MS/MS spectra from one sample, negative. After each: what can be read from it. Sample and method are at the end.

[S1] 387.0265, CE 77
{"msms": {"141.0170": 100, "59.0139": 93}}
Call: Likely salt cluster ion: C10H15O10Na4-. (p = 0.86). It comes off at 9.1 min.

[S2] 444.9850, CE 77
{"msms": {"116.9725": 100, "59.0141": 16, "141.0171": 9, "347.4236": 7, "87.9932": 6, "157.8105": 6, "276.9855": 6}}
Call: Likely inorganic or metal-containing ion. A better scan would help confirm this. (p = 0.78). It comes off at 9.0 min.

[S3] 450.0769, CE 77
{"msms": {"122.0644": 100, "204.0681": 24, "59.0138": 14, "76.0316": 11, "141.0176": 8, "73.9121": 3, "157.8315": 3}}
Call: Formula candidates: C25H15F3NO2S- (score 0.18, explains 88%). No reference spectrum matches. It comes off at 9.1 min.

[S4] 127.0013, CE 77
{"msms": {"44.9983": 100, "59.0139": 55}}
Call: Likely salt cluster ion: C3H4O4Na-. (p = 0.97). It comes off at 9.0 min.

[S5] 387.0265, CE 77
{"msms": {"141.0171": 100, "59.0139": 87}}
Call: Likely salt cluster ion: C10H15O10Na4-. (p = 0.86). It comes off at 9.0 min.

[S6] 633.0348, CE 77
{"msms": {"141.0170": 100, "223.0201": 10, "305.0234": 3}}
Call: Likely salt cluster ion: C16H24O16Na7-. (p = 0.73). It comes off at 9.0 min.

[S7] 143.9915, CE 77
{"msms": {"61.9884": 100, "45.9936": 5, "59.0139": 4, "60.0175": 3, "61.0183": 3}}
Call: Likely salt cluster ion: C2H3NO5Na-. (p = 0.97). It comes off at 9.0 min.

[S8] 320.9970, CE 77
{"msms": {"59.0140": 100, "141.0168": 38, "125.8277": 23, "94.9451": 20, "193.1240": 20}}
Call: Likely salt cluster ion: C8H12O8Na2K-. A better scan would help confirm this. (p = 0.95). It comes off at 9.1 min.

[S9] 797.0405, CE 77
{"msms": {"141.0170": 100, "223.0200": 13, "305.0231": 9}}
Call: Likely salt cluster ion: C20H30O20Na9-. (p = 0.82). It comes off at 9.0 min.

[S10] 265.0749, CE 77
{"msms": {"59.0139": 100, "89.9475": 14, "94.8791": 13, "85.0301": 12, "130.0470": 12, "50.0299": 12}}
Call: Ion formula C10H17O6S-; adduct and structure open. A better scan would help confirm this. (p = 0.91). It comes off at 9.0 min.
Peak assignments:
85.0301 = C4H5O2-
59.0139 = C2H3O2-

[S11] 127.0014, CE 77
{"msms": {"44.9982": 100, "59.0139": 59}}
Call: Likely salt cluster ion: C3H4O4Na-. (p = 0.97). It comes off at 9.1 min.

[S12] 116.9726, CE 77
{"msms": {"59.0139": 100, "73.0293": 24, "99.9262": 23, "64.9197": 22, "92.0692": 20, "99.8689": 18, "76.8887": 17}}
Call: No confident formula. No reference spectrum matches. It comes off at 9.0 min.

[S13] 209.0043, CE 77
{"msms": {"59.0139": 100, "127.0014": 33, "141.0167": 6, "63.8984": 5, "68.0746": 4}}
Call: Likely salt cluster ion: C5H7O6Na2-. (p = 0.97). It comes off at 9.0 min.

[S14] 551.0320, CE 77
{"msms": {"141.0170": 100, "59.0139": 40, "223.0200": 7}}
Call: Likely salt cluster ion: C14H21O14Na6-. (p = 0.94). It comes off at 9.0 min.

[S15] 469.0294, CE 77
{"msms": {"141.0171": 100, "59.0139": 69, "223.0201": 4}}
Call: Likely salt cluster ion: C12H18O12Na5-. (p = 0.92). It comes off at 9.0 min.

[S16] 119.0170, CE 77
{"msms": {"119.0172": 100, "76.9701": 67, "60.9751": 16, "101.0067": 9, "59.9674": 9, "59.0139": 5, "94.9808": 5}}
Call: Best ion formula, uncertain: C4H7O2S-. Class: Sulfonyls. (p = 0.51) The spectrum may be mixed. It comes off at 9.0 min.
Peak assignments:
119.0172 = precursor
101.0067 = C4H5OS- (H2O lost)
76.9701 = CHO2S- (C3H6 lost)
60.9751 = CHOS- (C3H6O lost)
59.0139 = C2H3O2- (C2H4S lost)

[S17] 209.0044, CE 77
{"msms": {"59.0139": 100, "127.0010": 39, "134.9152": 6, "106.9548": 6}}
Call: Likely salt cluster ion: C5H7O6Na2-. A better scan would help confirm this. (p = 0.94). It comes off at 9.1 min.

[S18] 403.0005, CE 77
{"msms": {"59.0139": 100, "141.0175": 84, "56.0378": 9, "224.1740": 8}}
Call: Likely salt cluster ion: C10H15O10Na3K-. A better scan would help confirm this. (p = 0.95). It comes off at 9.1 min.

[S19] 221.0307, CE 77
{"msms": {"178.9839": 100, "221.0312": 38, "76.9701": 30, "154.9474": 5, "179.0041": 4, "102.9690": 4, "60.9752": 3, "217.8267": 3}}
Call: Likely inorganic or metal-containing ion. (p = 0.80). It comes off at 9.1 min.

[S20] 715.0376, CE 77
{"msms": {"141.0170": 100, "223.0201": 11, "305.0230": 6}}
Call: Likely salt cluster ion: C18H27O18Na8-. (p = 0.65). It comes off at 9.1 min.

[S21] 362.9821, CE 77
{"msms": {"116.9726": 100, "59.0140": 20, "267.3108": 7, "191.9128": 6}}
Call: Likely salt cluster ion: C8H12O8ClNa4-. (p = 0.94). It comes off at 9.0 min.

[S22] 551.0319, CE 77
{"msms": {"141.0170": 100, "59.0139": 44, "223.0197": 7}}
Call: Likely salt cluster ion: C14H21O14Na6-. (p = 0.94). It comes off at 9.1 min.

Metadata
Sample origin: Escherichia coli
Instrument: Thermo Orbitrap Exploris 240
Sample: treatment: untreated growth control; time: 2 h; strain: clinical isolate; material: bacterial cell pellet; sample source: E coli bacteria medium supernatant; timepoint: 2h
Data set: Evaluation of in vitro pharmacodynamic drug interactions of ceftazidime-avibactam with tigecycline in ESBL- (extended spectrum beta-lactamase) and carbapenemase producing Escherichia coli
